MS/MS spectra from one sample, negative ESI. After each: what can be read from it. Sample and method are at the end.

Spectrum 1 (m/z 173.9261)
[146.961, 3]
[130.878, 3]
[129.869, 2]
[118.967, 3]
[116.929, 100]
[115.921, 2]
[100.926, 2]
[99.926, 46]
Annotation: Likely inorganic or metal-containing ion. (p = 0.80). tR 995 s. CE 40.

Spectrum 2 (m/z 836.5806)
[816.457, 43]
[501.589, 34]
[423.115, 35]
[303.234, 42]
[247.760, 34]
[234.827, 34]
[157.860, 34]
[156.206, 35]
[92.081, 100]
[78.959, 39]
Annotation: Ion formula probably C47H83NO9P-. Some main peaks are unassigned, so the spectrum may be mixed. tR 965 s. CE 40.

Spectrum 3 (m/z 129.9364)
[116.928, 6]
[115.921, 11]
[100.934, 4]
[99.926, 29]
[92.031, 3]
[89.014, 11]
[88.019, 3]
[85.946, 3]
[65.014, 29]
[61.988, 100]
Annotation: Likely inorganic or metal-containing ion. (p = 0.80) The spectrum may be mixed. tR 966 s. CE 40.

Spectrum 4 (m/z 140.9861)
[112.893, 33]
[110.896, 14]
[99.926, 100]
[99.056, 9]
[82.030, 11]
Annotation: Likely inorganic or metal-containing ion. (p = 0.80). tR 998 s. CE 40.

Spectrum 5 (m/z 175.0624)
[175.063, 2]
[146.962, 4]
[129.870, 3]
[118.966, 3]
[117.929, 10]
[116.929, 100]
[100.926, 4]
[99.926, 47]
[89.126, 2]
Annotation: Ion formula probably C8H7N4O-. Another ion of the same compound would help confirm this. Some main peaks are unassigned, so the spectrum may be mixed. The spectrum may be mixed. tR 986 s. CE 40.

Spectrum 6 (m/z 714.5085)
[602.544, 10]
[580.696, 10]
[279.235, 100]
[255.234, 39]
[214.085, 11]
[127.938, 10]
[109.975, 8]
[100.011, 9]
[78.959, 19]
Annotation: Ion formula C39H73NO8P-; adduct and structure open. tR 961 s. CE 40.

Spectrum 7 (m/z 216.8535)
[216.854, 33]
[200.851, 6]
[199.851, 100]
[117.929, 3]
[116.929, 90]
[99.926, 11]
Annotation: Likely inorganic or metal-containing ion. (p = 0.80). tR 967 s. CE 40.

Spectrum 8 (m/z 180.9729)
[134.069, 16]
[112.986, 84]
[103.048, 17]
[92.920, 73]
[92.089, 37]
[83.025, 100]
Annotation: Ion formula probably C3HF3NaO4-. Another ion of the same compound would help confirm this. Some main peaks are unassigned, so the spectrum may be mixed. tR 961 s. CE 40.

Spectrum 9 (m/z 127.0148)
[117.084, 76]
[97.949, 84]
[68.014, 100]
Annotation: Ion C4H3N2O3-, likely [M-H]- of C4H4N2O3; structure open. tR 994 s. CE 40.

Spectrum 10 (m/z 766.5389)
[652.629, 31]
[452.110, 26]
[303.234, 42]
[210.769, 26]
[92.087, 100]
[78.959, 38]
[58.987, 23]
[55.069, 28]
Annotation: Ion formula probably C43H77NO8P-. Some main peaks are unassigned, so the spectrum may be mixed. tR 992 s. CE 40.

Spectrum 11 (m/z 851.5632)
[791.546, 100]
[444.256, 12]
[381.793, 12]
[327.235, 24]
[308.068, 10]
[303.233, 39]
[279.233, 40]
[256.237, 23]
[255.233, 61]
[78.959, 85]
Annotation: Probably PC 38:6, C46H80NO8P, as [M+HCOO]-. The selected precursor is its M+1 isotope peak. (p = 0.88). tR 985 s. CE 40.

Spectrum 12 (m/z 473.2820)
[473.283, 100] (C28H42O4P- (precursor))
[457.256, 17]
[205.159, 51] (C14H21O-)
[127.881, 2]
[114.840, 2]
[86.009, 2]
Annotation: Ion C28H42O4P-, likely [M-H]- of C28H43O4P; structure open. A better scan would help confirm this. (p = 0.92). tR 973 s. CE 40.
Possible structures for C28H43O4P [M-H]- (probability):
  bis(2,4-ditert-butylphenyl) hydrogen phosphate, CC(C)(C)c1ccc(OP(=O)(O)Oc2ccc(C(C)(C)C)cc2C(C)(C)C)c(C(C)(C)C)c1 (39%)
  bis(3,5-ditert-butyl-4-hydroxyphenyl)phosphinic acid, CC(C)(C)c1cc(P(=O)(O)c2cc(C(C)(C)C)c(O)c(C(C)(C)C)c2)cc(C(C)(C)C)c1O (10%)
  bis(3,5-ditert-butylphenyl) hydrogen phosphate, CC(C)(C)c1cc(OP(=O)(O)Oc2cc(C(C)(C)C)cc(C(C)(C)C)c2)cc(C(C)(C)C)c1 (4%)
  something else (47%)

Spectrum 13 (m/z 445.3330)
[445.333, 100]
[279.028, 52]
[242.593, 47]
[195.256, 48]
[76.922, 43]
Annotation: Ion formula probably C28H45O4-. A better scan would help confirm this. Some main peaks are unassigned, so the spectrum may be mixed. tR 970 s. CE 40.

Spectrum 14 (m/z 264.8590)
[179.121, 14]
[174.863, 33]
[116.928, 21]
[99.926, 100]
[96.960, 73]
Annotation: Likely inorganic or metal-containing ion. (p = 0.80). tR 984 s. CE 40.

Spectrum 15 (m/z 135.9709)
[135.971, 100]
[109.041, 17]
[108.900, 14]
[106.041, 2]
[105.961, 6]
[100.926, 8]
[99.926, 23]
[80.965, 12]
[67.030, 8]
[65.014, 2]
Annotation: Ion C2H2NO4S-, likely [M-H]- of C2H3NO4S; structure open. tR 957 s. CE 40.

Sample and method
Organism or sample type: Canis lupus familiaris
Mass spectrometer: Thermo Q Exactive Orbitrap
Material: serum
Run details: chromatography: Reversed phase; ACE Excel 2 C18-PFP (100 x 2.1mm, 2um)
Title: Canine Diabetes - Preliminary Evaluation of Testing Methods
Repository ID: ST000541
